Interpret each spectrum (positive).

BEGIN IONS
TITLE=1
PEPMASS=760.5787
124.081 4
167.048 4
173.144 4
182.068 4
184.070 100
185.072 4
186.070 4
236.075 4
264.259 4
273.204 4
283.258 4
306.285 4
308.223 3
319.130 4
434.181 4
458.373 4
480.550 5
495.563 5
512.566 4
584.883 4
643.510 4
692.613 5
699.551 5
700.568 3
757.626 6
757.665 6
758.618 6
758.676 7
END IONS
Ion formula C42H83NO8P+; adduct and structure open. Observed at 734 s.

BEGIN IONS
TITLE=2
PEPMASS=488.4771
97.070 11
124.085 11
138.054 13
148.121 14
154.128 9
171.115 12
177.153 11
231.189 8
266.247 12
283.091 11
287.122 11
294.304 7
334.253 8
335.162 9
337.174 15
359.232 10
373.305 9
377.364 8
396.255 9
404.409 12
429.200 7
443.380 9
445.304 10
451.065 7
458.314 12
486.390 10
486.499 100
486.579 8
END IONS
Best ion formula, uncertain: C31H63NNaO+. This ion alone may not settle the call. Some main peaks are unassigned, so the spectrum may be mixed. Observed at 779 s.

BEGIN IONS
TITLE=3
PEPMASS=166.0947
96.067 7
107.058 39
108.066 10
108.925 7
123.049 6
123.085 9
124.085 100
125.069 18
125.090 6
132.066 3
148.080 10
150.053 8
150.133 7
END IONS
Precursor loses C2H2O to 124.085. By mass alone: 108.066 C3H10NO3+. Observed at 741 s.

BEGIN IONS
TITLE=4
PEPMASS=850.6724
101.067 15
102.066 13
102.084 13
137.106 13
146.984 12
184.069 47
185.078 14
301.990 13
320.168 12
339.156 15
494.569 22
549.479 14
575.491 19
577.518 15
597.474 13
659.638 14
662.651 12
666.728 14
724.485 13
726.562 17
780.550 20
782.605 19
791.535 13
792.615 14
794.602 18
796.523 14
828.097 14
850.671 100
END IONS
Ion formula C48H93NNaO9+; adduct and structure open. This ion alone may not settle the call. Observed at 792 s.

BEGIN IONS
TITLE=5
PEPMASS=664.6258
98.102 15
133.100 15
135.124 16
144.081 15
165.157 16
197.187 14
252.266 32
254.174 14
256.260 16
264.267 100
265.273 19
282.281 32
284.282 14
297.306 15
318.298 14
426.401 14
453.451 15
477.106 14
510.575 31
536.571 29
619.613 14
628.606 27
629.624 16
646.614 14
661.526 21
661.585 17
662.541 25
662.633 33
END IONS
Precursor loses H2O to 646.614, 2 H2O to 628.606. By mass alone: 144.081 C10H10N+, 133.100 C10H13+. Observed at 715 s.

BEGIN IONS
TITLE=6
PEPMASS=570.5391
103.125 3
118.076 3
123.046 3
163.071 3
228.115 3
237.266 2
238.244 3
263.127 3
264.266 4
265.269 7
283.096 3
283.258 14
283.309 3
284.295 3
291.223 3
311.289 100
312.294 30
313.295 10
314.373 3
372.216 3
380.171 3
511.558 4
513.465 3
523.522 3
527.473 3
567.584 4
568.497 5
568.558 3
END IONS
Best ion formula, uncertain: C35H72NO4+. A better scan would help confirm this. Some main peaks are unassigned, so the spectrum may be mixed. Observed at 761 s.

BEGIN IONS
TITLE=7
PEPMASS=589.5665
124.079 9
137.129 10
154.128 9
155.134 9
159.094 9
165.099 10
195.111 9 C10H15N2O2+
209.193 9
252.271 10
262.261 11
280.302 10
303.295 9
305.299 14
306.277 11 C20H36NO+
307.314 45
308.294 100 C20H38NO+
309.299 38
310.315 11
325.318 72 C20H41N2O+
326.326 21
451.375 10
492.545 9 C34H70N+ loss of C4H3NO2
495.568 12
529.438 9
586.538 12
587.369 10
587.439 12
587.615 14
END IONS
Tentatively Ethylene dioleamide, CCCCCCCCC=CCCCCCCCC(=O)NCCNC(=O)CCCCCCCC=CCCCCCCCC or a related isomer (C38H72N2O2, [M+H]+). Observed at 772 s.
Structure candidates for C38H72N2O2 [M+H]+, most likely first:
Ethylene dioleamide, CCCCCCCCC=CCCCCCCCC(=O)NCCNC(=O)CCCCCCCC=CCCCCCCCC, p=0.34
N-[2-[[(E)-octadec-9-enoyl]amino]ethyl]octadec-8-enamide, CCCCCCCCC=CCCCCCCCC(=O)NCCNC(=O)CCCCCCC=CCCCCCCCCC, p=0.12
N-[2-[[(E)-octadec-6-enoyl]amino]ethyl]octadec-6-enamide, CCCCCCCCCCCC=CCCCCC(=O)NCCNC(=O)CCCCC=CCCCCCCCCCCC, p=0.06
N-[2-[[(E)-octadec-11-enoyl]amino]ethyl]octadec-11-enamide, CCCCCCC=CCCCCCCCCCC(=O)NCCNC(=O)CCCCCCCCCC=CCCCCCC, p=0.06
not listed, p=0.42

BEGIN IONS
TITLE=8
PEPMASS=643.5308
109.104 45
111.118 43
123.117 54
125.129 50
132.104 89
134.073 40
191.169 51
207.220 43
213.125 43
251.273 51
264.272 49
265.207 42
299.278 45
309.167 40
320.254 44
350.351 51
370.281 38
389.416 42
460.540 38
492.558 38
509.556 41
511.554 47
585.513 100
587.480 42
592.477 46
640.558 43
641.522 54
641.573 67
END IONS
Best ion formula, uncertain: C41H71O5+. A better scan would help confirm this. Some main peaks are unassigned, so the spectrum may be mixed. Observed at 781 s.

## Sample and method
Source given for the study: Homo sapiens
Acquired on: maXis
Dose: pH 7
Study: WinCF pH Experiment Dec 2015
